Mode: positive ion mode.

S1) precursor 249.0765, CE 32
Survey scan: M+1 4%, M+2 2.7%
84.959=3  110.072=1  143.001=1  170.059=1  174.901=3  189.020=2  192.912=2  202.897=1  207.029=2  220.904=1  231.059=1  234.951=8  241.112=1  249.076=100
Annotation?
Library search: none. Formula: undetermined. Mass differences fit C3H6 to 207.029. Small ions: 110.072 C5H8N3+. Retention 255 s.

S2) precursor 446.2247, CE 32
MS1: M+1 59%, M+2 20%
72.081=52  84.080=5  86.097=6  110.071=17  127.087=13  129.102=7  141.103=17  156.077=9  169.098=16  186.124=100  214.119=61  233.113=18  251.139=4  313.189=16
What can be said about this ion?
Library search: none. Formula: undetermined. Small ions: 156.077 C6H10N3O2+, 141.103 C7H13N2O+, 127.087 C6H11N2O+, 110.071 C5H8N3+, 86.097 C5H12N+, 84.080 C5H10N+, 72.081 C4H10N+. Possible markers: 110.071 (histidine immonium). Retention 255 s.

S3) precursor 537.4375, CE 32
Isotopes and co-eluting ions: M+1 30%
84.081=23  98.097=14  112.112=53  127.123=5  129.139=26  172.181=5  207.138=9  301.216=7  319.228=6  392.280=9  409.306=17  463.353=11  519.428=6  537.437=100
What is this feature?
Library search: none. Candidate ion formulas, none certain: C30H57N4O4+ (score 0.51, explains 92%). The first would be C30H56N4O4 as [M+H]+. Assuming C30H57N4O4+: assigned ions: 519.428 C30H55N4O3+, 463.353 C27H47N2O4+, 409.306 C23H41N2O4+, 392.280 C23H38NO4+, 207.138 C13H19O2+, 172.181 C9H22N3+, 129.139 C7H17N2+, 127.123 C7H15N2+, 112.112 C7H14N+, 98.097 C6H12N+, 84.081 C5H10N+. Mass differences fit H2O to 519.428. Retention 257 s.

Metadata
Source: Homo sapiens
Instrument: Thermo Q Exactive HF-X Orbitrap
Clinical group: normal semen quality
Material: seminal plasma
Birth outcome: Not-live birth
Sample metadata: chromatography: Reversed phase; Acquity UPLC HSS T3 C18 (100 x 2.1mm, 1.8um); seminal quality: NSQ
Dataset: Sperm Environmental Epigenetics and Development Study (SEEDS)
